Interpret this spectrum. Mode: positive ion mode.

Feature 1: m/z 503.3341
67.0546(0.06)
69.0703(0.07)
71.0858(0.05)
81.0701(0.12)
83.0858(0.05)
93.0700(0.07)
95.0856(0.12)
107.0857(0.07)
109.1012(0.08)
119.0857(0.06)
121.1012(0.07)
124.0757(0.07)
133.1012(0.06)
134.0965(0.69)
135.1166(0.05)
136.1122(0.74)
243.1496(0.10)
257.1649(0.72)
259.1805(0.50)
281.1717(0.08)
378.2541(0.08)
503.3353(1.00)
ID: Best ion formula, uncertain: C30H47O6+. This scan alone may not settle the call. Much of the strong signal is not assigned to this ion. RT 324 s.

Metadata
Species: Homo sapiens
Instrument: Q Exactive
Extract: ethanol-water (9:1)
Method: C18 positive ESI, Q Exactive
Material: feces
Clinical group: healthy
Dataset: Amerindians UrbanizationGradient
